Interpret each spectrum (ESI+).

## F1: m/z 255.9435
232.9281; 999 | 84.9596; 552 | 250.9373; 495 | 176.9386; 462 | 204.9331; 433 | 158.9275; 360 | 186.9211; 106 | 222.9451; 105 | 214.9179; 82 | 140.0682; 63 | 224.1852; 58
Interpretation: Likely inorganic or metal-containing ion. (p = 0.80). Observed at 6.8 min.

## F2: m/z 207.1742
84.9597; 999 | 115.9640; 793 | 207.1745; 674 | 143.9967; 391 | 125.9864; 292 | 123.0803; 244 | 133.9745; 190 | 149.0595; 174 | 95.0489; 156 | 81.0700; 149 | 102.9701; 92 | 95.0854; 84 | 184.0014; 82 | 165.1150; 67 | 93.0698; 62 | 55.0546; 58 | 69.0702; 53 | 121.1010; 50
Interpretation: The ion is C14H23O+. A better scan would help confirm this. Some main peaks are unassigned, so the spectrum may be mixed. Observed at 6.9 min.

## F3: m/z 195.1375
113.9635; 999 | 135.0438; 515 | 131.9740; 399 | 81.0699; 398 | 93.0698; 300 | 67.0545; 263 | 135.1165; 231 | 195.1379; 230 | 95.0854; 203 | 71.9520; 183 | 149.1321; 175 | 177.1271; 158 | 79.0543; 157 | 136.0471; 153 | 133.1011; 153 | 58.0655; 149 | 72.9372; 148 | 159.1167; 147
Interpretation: The ion is C12H19O2+. Observed at 6.7 min.

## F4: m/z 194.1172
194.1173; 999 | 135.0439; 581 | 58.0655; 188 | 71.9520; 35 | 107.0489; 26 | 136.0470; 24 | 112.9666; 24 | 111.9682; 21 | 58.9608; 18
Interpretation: [M]+ of C11H16NO2; best candidate, uncertain: (4-carboxyphenyl)methyl-trimethylazanium, C[N+](C)(C)Cc1ccc(C(=O)O)cc1. (p = 0.57). Observed at 6.6 min.
Peak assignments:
194.1173 = C11H16NO2+ (precursor)
135.0439 = C8H7O2+ (C3H9N lost)
107.0489 = C7H7O+ (C4H9NO lost)
58.0655 = C3H8N+ (C8H8O2 lost)
Structure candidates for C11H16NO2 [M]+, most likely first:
0.57 (4-carboxyphenyl)methyl-trimethylazanium, C[N+](C)(C)Cc1ccc(C(=O)O)cc1
0.06 (3-carboxyphenyl)methyl-trimethylazanium, C[N+](C)(C)Cc1cccc(C(=O)O)c1
0.37 something else

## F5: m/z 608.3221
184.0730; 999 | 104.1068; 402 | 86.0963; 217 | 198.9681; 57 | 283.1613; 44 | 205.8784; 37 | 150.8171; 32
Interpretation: Fragments with one fitting formula: 104.1068 C5H14NO+, 86.0963 C5H12N+. Observed at 6.8 min.

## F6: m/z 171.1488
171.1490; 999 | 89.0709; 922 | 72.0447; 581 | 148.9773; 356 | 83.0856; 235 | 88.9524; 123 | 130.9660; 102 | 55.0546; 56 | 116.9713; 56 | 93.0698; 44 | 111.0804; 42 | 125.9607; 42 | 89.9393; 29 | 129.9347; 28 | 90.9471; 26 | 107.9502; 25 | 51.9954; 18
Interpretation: [M+H]+ of C9H18N2O; best candidate, uncertain: 3-Cyclohexyl-1,1-dimethylurea, CN(C)C(=O)NC1CCCCC1. (p = 0.57). Observed at 6.7 min.
Peak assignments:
171.1490 = C9H19N2O+ (precursor)
111.0804 = C7H11O+ (C2H8N2 lost)
93.0698 = C7H9+ (C2H10N2O lost)
89.0709 = C3H9N2O+ (C6H10 lost)
83.0856 = C6H11+ (C3H8N2O lost)
72.0447 = C3H6NO+ (C6H13N lost)
55.0546 = C4H7+ (C5H12N2O lost)
Structure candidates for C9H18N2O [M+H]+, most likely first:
0.57 3-Cyclohexyl-1,1-dimethylurea, CN(C)C(=O)NC1CCCCC1
0.43 something else

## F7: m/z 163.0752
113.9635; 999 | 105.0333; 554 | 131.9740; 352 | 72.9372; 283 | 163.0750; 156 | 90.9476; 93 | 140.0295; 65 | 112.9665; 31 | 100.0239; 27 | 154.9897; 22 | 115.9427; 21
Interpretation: The ion is C10H11O2+. Some main peaks are unassigned, so the spectrum may be mixed. Observed at 6.6 min.

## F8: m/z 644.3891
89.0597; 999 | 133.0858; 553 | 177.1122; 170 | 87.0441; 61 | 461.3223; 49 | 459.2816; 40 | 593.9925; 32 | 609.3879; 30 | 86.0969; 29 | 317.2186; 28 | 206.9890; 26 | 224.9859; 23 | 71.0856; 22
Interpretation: The ion is C31H60NNaO9P+. Likely class: Glycerophospholipids. A better scan would help confirm this. (p = 0.94). Observed at 6.9 min.
Peak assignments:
461.3223 = C26H46NaO5+ (C5H14NO4P lost)
87.0441 = C4H7O2+

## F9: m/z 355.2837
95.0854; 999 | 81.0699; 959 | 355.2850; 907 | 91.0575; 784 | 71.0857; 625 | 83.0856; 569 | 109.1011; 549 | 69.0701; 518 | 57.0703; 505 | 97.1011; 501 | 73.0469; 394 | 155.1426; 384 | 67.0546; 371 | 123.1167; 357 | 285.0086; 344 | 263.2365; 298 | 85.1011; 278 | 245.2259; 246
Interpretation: C21H39O4+; most likely C21H38O4 as [M+H]+. No structure assigned. (p = 0.92). Observed at 6.8 min.
Peak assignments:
355.2850 = C21H39O4+ (precursor)
263.2365 = C18H31O+ (C3H8O3 lost)
245.2259 = C18H29+ (C3H10O4 lost)
155.1426 = C10H19O+
123.1167 = C9H15+
109.1011 = C8H13+
97.1011 = C7H13+
95.0854 = C7H11+
85.1011 = C6H13+
83.0856 = C6H11+
81.0699 = C6H9+
71.0857 = C5H11+
69.0701 = C5H9+
67.0546 = C5H7+
57.0703 = C4H9+

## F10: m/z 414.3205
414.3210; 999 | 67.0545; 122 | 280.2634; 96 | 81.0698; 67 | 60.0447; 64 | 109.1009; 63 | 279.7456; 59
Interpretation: Ion formula probably C23H44NO5+. (p = 0.86). Observed at 6.8 min.
Peak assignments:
414.3210 = C23H44NO5+ (precursor)
280.2634 = C18H34NO+ (C5H10O4 lost)
109.1009 = C8H13+
81.0698 = C6H9+
67.0545 = C5H7+
60.0447 = C2H6NO+
Structure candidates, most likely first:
0.30 Pimilprost, CCCCC(C)CC(O)C=CC1C(O)CC2CC(CCOCC(=O)OC)CC21 as [M+NH4]+
0.03 CC=CCCCC(O)C[N+](CCO)(CCC(C)C(=O)[O-])CC(O)CCCC=CC as [M+H]+
0.67 something else

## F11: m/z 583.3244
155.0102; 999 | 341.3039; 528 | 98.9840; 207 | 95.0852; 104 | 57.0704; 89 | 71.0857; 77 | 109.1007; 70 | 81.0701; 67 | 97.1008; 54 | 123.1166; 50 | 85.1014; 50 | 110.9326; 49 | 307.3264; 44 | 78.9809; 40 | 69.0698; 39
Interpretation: Likely the lipid LPI 18:0 (C27H53O12P, [M+H-H2O]+). (p = 0.82). Observed at 6.7 min.
Peak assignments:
341.3039 = C21H41O3+
155.0102 = C3H8O5P+
123.1166 = C9H15+
109.1007 = C8H13+
98.9840 = H4O4P+
97.1008 = C7H13+
95.0852 = C7H11+
85.1014 = C6H13+
81.0701 = C6H9+
71.0857 = C5H11+
57.0704 = C4H9+

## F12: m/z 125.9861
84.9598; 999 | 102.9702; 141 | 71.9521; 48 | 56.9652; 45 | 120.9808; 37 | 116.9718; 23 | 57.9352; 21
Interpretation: Reads as calcium adduct ion (CaC3H4NO2+). (p = 0.65). Observed at 6.9 min.

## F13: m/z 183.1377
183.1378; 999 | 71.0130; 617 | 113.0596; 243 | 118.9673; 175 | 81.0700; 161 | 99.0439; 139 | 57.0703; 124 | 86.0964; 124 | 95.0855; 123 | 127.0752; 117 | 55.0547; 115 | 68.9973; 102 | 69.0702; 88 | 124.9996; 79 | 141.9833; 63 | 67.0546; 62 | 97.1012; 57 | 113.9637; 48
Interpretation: Neutral losses: C4H8 to 127.0752. Fragments with one fitting formula: 127.0752 C7H11O2+, 113.0596 C6H9O2+, 99.0439 C5H7O2+, 97.1012 C7H13+, 95.0855 C7H11+, 81.0700 C6H9+, 71.0130 C3H3O2+, 69.0702 C5H9+, 67.0546 C5H7+, 57.0703 C4H9+, 55.0547 C4H7+. Observed at 6.9 min.

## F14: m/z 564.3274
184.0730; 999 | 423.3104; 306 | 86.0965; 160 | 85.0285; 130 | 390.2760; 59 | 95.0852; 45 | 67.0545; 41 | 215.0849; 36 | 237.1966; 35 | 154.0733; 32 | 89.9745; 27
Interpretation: Ion formula probably C27H51NO9P+. (p = 0.59). Observed at 6.6 min.
Peak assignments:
423.3104 = C25H43O5+ (C2H8NO4P lost)
390.2760 = C20H41NO4P+ (C7H10O5 lost)
184.0730 = C5H15NO4P+
95.0852 = C7H11+
86.0965 = C5H12N+
85.0285 = C4H5O2+
67.0545 = C5H7+

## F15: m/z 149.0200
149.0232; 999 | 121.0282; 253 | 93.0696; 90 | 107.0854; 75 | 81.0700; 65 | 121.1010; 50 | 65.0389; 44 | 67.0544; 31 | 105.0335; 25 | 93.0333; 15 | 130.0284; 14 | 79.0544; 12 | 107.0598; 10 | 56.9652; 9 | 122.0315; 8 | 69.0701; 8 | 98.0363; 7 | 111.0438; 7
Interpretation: Fragments with one fitting formula: 93.0333 C6H5O+, 65.0389 C5H5+. Observed at 6.7 min.

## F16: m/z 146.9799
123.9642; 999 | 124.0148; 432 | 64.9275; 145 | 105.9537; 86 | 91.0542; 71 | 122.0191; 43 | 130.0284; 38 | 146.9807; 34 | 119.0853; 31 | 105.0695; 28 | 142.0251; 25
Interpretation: Likely inorganic or metal-containing ion. A better scan would help confirm this. (p = 0.78). Observed at 6.6 min.

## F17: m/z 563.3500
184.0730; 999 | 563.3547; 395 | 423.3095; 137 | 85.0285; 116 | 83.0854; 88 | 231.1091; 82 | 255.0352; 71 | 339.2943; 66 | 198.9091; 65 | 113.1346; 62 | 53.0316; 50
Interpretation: Formula candidates: C31H51N2O5S+, score 0.15. Fragments with one fitting formula: 85.0285 C4H5O2+, 83.0854 C6H11+. Observed at 6.7 min.

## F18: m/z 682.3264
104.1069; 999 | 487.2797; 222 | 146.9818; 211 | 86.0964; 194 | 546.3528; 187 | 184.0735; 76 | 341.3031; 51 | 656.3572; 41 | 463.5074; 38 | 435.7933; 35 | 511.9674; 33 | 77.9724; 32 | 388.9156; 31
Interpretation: Fragments with one fitting formula: 104.1069 C5H14NO+, 86.0964 C5H12N+. Observed at 6.9 min.

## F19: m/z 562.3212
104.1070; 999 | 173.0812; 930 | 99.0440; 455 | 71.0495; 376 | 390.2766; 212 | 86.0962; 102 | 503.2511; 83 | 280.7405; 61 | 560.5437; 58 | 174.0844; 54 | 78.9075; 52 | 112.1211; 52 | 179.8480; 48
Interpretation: Formula candidates: C27H48NO11+, score 0.68. Under C27H48NO11+: fragments: 173.0812 C8H13O4+, 99.0440 C5H7O2+, 71.0495 C4H7O+. Observed at 6.9 min.

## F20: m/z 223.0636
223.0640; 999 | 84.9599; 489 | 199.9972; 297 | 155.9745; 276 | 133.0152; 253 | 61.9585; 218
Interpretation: Likely inorganic or metal-containing ion. A better scan would help confirm this. (p = 0.78). Observed at 6.8 min.

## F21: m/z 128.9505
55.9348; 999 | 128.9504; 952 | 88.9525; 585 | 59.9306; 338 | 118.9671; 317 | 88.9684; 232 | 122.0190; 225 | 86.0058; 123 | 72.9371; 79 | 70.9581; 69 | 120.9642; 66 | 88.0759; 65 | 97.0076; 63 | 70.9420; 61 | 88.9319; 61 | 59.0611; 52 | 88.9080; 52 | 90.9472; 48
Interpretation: Likely inorganic or metal-containing ion. (p = 0.80). Observed at 6.6 min.

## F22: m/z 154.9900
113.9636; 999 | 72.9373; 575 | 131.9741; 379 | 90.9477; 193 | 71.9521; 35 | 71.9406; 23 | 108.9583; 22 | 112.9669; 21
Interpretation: Likely inorganic or metal-containing ion. (p = 0.80). Observed at 6.9 min.

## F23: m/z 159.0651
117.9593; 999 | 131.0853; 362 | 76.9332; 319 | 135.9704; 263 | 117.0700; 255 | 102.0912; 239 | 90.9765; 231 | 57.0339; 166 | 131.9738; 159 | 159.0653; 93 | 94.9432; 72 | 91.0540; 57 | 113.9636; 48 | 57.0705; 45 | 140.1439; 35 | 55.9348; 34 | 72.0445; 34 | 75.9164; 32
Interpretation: Ion formula probably C7H11O4+. A better scan would help confirm this. Some main peaks are unassigned, so the spectrum may be mixed. Observed at 6.7 min.

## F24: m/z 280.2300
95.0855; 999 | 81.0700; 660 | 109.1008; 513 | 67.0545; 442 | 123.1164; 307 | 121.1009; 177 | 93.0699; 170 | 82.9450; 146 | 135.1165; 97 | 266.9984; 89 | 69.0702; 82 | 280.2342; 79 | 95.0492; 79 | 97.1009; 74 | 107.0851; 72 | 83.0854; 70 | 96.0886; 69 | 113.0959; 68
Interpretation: Fragments with one fitting formula: 69.0702 C5H9+, 67.0545 C5H7+. Observed at 6.8 min.

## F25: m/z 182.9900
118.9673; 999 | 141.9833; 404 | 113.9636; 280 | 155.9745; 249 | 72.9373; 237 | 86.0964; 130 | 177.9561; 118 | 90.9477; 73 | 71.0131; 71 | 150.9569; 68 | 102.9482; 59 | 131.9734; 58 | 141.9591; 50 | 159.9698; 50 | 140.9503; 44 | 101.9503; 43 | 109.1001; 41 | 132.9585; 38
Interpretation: Likely inorganic or metal-containing ion. (p = 0.80). Observed at 6.9 min.

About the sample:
Organism or sample type: Mus musculus
Mass spectrometer: Q Exactive
Preparation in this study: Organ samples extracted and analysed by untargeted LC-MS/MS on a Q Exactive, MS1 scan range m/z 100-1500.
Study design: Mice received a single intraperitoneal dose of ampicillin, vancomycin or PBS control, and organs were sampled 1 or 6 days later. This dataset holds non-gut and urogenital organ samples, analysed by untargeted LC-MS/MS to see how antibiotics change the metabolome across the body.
Sex: female
Data set: ABX 3D Mouse Plates 22-28
